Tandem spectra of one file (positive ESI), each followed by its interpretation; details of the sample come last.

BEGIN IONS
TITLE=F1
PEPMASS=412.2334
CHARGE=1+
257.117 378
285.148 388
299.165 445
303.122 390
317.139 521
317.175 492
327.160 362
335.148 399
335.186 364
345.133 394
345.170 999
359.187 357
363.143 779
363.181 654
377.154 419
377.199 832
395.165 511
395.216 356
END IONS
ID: Unknown. Eluted at 8.0 min.

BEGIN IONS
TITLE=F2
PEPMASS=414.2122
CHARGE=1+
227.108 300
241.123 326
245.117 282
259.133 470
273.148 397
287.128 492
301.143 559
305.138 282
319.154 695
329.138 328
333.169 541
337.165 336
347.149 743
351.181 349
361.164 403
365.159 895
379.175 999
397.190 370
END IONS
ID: No confident match or formula. Eluted at 7.4 min.

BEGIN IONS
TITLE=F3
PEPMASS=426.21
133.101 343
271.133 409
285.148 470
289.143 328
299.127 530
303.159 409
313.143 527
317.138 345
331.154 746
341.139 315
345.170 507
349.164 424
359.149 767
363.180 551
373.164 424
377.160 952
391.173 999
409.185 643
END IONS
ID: Fragments with one fitting formula: 133.101 C10H13+. Eluted at 7.7 min.

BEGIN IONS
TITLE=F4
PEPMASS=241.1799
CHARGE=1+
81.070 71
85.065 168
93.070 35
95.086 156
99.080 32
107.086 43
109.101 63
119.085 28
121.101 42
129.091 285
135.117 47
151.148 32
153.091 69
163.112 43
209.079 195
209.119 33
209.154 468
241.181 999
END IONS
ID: Fragments with one fitting formula: 151.148 C11H19+, 135.117 C10H15+, 129.091 C7H13O2+, 121.101 C9H13+, 109.101 C8H13+, 107.086 C8H11+, 99.080 C6H11O+, 95.086 C7H11+, 93.070 C7H9+, 85.065 C5H9O+, 81.070 C6H9+. Eluted at 8.7 min.

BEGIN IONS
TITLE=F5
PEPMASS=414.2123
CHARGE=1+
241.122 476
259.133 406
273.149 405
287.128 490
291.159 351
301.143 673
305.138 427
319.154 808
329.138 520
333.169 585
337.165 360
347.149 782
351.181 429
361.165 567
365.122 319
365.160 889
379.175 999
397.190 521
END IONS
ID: Not annotated. Eluted at 7.3 min.

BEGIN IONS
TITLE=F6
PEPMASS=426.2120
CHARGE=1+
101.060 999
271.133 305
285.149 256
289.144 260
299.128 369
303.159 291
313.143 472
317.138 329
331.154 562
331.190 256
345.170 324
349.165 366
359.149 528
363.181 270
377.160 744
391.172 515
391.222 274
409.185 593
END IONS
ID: Fragments with one fitting formula: 101.060 C5H9O2+. Eluted at 7.9 min.

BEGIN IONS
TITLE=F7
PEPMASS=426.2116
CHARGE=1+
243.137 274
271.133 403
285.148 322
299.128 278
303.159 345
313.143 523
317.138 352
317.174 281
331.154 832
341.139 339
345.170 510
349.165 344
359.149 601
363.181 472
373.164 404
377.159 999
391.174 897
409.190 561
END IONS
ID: Not annotated. Eluted at 7.4 min.

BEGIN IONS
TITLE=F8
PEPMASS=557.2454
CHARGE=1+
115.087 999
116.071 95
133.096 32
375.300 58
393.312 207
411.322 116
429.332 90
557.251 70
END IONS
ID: Fragments with one fitting formula: 116.071 C5H10NO2+, 115.087 C5H11N2O+. Eluted at 8.9 min.

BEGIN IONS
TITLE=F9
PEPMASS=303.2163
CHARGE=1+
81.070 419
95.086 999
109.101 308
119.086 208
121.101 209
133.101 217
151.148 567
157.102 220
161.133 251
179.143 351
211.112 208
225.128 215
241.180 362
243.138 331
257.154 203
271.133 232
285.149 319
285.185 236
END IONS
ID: Fragments with one fitting formula: 161.133 C12H17+, 157.102 C12H13+, 151.148 C11H19+, 121.101 C9H13+, 109.101 C8H13+, 95.086 C7H11+, 81.070 C6H9+. Eluted at 9.0 min.

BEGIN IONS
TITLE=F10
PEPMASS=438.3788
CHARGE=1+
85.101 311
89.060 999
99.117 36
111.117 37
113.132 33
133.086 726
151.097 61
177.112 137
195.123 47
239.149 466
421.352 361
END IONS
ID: Fragments with one fitting formula: 151.097 C6H15O4+, 133.086 C6H13O3+, 89.060 C4H9O2+, 85.101 C6H13+. Eluted at 10.9 min.

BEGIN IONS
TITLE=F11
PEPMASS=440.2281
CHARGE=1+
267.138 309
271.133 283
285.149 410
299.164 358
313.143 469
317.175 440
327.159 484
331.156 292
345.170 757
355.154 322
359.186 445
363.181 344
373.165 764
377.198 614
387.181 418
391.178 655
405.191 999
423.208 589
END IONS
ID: Not annotated. Eluted at 7.7 min.

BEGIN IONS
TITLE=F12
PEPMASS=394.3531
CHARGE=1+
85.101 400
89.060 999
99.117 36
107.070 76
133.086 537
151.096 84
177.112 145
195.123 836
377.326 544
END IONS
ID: Fragments with one fitting formula: 151.096 C6H15O4+, 133.086 C6H13O3+, 107.070 C4H11O3+, 89.060 C4H9O2+, 85.101 C6H13+. Eluted at 10.9 min.

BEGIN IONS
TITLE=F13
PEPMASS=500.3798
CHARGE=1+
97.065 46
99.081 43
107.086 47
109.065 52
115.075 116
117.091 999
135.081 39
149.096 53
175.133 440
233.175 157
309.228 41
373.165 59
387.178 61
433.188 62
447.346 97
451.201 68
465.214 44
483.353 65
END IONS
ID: Fragments with one fitting formula: 149.096 C10H13O+, 117.091 C6H13O2+, 115.075 C6H11O2+, 109.065 C7H9O+. Eluted at 7.7 min.

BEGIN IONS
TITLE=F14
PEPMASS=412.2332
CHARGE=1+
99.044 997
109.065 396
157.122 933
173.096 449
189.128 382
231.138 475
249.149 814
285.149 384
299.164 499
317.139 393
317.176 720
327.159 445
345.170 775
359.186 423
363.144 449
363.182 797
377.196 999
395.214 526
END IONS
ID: Fragments with one fitting formula: 157.122 C9H17O2+, 109.065 C7H9O+, 99.044 C5H7O2+. Eluted at 8.4 min.

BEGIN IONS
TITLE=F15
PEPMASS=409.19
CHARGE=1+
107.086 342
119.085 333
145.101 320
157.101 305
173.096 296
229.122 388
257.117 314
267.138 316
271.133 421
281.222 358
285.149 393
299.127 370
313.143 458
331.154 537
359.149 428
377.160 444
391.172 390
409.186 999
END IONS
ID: Reads as calcium adduct ion (CaC17H36NO5Cl+). Eluted at 7.3 min.

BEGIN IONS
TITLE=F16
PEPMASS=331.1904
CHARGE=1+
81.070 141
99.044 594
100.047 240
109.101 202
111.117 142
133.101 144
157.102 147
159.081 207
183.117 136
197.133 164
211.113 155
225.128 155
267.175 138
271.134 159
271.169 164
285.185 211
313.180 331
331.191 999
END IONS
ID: Fragments with one fitting formula: 157.102 C12H13+, 133.101 C10H13+, 111.117 C8H15+, 109.101 C8H13+, 99.044 C5H7O2+, 81.070 C6H9+. Eluted at 9.0 min.

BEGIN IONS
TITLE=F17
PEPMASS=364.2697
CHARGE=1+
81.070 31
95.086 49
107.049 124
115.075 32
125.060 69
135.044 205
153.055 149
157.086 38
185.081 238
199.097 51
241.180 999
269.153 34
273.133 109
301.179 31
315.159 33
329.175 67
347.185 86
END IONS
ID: Fragments with one fitting formula: 153.055 C8H9O3+, 125.060 C7H9O2+, 107.049 C7H7O+. Eluted at 8.8 min.

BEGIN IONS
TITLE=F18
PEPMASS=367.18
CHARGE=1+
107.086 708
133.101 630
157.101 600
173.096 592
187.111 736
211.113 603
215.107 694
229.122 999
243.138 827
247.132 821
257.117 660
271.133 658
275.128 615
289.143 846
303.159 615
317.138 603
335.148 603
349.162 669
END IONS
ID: Reads as calcium adduct ion (CaC18H31O5+). Eluted at 7.5 min.

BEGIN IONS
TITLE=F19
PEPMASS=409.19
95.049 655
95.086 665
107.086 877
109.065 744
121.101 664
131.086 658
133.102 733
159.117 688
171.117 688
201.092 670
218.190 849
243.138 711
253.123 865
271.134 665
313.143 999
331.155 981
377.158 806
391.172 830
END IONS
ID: Reads as calcium adduct ion (CaC17H36NO5Cl+). A better scan would help confirm this. Eluted at 7.8 min.

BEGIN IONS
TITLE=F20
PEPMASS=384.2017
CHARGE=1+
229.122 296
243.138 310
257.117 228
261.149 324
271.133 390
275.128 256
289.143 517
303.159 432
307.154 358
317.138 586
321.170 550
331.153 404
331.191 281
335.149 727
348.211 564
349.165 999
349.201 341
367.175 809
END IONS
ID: No annotation. Eluted at 7.3 min.

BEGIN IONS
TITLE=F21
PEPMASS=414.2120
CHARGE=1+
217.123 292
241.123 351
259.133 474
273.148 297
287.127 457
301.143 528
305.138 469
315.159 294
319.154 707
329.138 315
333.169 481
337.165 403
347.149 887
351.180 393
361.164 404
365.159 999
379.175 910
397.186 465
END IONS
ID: No confident match or formula. Eluted at 7.5 min.

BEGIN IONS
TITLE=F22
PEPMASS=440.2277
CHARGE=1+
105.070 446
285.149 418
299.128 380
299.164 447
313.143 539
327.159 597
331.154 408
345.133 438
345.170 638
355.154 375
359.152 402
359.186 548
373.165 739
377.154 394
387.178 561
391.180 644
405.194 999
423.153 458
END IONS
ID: Fragments with one fitting formula: 105.070 C8H9+. Eluted at 7.4 min.

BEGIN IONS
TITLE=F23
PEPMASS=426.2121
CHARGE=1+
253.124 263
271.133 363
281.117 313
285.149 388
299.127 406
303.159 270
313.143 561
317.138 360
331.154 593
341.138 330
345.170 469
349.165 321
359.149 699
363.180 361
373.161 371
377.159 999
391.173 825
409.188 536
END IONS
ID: No confident match or formula. Eluted at 7.6 min.

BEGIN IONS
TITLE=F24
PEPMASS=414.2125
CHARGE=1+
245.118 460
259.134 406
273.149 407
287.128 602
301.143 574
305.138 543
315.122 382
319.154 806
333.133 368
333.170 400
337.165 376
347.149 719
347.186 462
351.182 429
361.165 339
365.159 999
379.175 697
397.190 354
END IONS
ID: Unknown. Eluted at 8.0 min.

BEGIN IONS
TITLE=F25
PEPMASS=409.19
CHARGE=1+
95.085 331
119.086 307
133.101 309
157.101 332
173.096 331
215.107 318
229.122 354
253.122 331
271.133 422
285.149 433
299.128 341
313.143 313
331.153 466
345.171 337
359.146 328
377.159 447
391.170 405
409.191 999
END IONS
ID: Reads as calcium adduct ion (CaC17H36NO5Cl+). Eluted at 7.5 min.

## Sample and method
Source given for the study: environmental samples
MS platform: Q Exactive
Material: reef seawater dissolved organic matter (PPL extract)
Setting: coral reef, Moorea
Extract: solid-phase extraction (PPL)
Data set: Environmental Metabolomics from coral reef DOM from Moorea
